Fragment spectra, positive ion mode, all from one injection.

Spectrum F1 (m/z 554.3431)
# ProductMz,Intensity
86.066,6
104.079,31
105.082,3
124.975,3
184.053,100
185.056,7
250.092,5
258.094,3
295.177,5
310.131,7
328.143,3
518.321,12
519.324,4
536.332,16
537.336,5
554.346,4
Mass differences fit H2O to 536.332, 2 H2O to 518.321. No formula scored well. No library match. tR 3.7 min.

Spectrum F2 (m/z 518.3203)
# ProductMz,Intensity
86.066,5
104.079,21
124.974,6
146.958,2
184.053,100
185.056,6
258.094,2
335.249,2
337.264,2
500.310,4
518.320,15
Formula candidates: C24H50NNaO7P+ 0.37. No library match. tR 4.7 min.

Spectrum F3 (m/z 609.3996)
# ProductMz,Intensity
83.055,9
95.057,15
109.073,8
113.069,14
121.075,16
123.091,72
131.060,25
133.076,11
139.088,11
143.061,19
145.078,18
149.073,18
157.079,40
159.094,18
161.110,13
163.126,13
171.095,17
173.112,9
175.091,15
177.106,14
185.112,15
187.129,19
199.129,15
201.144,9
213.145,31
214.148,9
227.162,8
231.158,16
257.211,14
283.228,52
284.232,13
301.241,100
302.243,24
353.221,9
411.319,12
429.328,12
Low-mass fragments fit 143.061 C9H7N2+, 133.076 C8H9N2+, 131.060 C8H7N2+, 123.091 C7H11N2+. No formula scored well. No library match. tR 4.0 min.

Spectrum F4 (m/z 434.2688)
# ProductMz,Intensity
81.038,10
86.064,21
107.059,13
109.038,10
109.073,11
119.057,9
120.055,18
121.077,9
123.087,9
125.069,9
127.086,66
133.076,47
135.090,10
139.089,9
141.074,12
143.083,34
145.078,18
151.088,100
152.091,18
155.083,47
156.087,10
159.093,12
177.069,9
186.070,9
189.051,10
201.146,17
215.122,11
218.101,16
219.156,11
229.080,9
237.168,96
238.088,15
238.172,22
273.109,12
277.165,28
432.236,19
Low-mass fragments fit 133.076 C8H9N2+, 120.055 C6H6N3+. No formula scored well. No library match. tR 3.6 min.

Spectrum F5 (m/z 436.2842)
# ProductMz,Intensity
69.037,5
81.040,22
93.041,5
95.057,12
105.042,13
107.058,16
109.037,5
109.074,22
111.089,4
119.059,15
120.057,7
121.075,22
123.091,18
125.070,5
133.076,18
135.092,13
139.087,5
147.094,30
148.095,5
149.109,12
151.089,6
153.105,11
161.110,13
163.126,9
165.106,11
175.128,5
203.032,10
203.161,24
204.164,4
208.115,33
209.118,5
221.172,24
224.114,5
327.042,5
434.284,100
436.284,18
Low-mass fragments fit 135.092 C8H11N2+, 133.076 C8H9N2+, 123.091 C7H11N2+, 119.059 C7H7N2+. No formula scored well. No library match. tR 3.4 min.

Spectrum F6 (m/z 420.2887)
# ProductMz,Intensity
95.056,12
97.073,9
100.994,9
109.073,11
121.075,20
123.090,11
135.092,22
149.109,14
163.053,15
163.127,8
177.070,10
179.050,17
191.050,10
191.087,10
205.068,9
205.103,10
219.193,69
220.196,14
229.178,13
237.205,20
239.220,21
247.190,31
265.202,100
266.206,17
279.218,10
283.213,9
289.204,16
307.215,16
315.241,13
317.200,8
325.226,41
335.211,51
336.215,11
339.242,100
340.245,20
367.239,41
Low-mass fragments fit 121.075 C7H9N2+. No formula scored well. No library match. tR 5.5 min.

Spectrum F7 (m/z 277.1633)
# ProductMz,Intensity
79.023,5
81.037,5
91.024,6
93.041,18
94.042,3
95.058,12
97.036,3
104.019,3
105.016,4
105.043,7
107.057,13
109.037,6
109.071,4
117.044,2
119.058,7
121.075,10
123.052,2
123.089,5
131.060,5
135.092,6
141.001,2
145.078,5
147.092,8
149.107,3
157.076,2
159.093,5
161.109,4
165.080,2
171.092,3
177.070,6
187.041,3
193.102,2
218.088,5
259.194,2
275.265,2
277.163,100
Mass differences fit C3H9N to 218.088. Low-mass fragments fit 149.107 C9H13N2+, 135.092 C8H11N2+. No formula scored well. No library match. tR 4.6 min.

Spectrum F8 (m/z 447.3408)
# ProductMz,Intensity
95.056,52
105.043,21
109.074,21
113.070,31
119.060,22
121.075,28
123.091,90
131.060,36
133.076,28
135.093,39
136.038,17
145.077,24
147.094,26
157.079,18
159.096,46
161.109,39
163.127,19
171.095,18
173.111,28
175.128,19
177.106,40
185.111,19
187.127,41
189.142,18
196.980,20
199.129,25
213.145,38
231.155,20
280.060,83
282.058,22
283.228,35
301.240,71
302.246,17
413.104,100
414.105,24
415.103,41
Low-mass fragments fit 133.076 C8H9N2+, 131.060 C8H7N2+, 123.091 C7H11N2+, 119.060 C7H7N2+. No formula scored well. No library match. tR 4.0 min.

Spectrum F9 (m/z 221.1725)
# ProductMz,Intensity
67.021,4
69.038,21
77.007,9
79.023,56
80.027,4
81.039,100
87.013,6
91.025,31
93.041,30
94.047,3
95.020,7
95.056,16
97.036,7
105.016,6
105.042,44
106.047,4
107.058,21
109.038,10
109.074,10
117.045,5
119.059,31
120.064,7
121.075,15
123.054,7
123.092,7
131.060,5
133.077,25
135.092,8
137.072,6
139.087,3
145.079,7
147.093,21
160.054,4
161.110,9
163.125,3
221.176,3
No formula scored well. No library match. tR 3.8 min.

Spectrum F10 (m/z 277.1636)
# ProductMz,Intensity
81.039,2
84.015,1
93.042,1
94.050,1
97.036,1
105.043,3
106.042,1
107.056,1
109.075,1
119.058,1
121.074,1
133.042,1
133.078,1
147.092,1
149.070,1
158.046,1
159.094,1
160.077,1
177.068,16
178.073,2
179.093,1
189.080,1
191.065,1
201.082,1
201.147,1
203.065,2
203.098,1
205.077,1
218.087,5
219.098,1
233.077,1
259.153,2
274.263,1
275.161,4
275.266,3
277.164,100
Mass differences fit H2O to 259.153. No formula scored well. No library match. tR 4.2 min.

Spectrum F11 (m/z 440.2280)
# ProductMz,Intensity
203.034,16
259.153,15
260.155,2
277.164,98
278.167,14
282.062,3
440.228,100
Formula candidates: C22H34NO8+ 0.62. Under C22H34NO8+: assigned ions: 277.164 C13H25O6+, 259.153 C13H23O5+, 203.034 C11H7O4+. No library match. tR 3.6 min.

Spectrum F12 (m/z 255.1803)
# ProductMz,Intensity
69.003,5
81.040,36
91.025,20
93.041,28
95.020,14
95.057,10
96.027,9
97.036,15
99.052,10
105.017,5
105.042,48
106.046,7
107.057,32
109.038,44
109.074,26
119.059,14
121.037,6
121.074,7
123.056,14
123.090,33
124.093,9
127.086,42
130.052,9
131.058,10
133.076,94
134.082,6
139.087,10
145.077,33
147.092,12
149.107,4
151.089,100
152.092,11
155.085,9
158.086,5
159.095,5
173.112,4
Low-mass fragments fit 139.087 C7H11N2O+. No formula scored well. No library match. tR 4.4 min.

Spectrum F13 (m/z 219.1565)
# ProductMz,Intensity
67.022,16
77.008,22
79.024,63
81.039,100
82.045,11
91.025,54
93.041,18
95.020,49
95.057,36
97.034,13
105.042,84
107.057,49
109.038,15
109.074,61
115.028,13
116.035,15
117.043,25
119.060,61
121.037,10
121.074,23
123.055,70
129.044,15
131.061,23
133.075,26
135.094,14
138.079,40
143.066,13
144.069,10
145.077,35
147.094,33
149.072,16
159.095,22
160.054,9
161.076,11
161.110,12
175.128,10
No formula scored well. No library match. tR 4.3 min.

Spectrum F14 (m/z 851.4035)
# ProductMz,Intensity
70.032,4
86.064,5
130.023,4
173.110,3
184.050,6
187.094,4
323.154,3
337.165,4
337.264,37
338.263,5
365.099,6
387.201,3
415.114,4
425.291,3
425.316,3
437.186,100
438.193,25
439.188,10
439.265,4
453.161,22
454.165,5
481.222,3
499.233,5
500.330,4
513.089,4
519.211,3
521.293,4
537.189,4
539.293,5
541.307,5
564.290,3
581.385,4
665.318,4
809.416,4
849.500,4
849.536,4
Best ion formula, uncertain: C48H60NaO12+. A better scan would help confirm this. (p = 0.77). tR 4.6 min.
Ranked candidates for C24H30O6 [2M+Na]+: Eplerenone, COC(=O)C1CC2=CC(=O)CCC2(C)C23OC2CC2(C)C(CCC24CCC(=O)O4)C13, p=0.30; other, p=0.70
Fragment ions: 365.099: C19H18NaO6+; 437.186: C31H26NaO+; 499.233: C28H35O8+; 541.307: C37H42NaO2+

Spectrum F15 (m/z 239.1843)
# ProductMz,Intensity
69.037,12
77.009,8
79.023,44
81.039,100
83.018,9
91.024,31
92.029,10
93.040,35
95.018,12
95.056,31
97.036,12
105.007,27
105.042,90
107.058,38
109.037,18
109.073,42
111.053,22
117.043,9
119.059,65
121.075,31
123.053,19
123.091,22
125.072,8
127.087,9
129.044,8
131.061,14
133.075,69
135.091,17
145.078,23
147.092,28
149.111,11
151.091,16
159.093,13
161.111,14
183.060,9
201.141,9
Low-mass fragments fit 135.091 C8H11N2+, 123.091 C7H11N2+, 121.075 C7H9N2+. No formula scored well. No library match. tR 3.8 min.

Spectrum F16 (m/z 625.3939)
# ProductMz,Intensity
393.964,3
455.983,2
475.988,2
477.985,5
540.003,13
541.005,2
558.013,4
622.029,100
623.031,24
Best ion formula, uncertain: C34H57O10+. The call may need more than this one scan. Some main peaks are unassigned, so the spectrum may be mixed. tR 4.0 min.

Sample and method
Study organism: Several mushrooms species
Instrument: impact HD
Sample: extract: methanol; material: mushroom fruiting body tissue; setting: wild collected, mushroom festival, rural
Data set: Mount Pisgah Mushrooms 2019 Samples
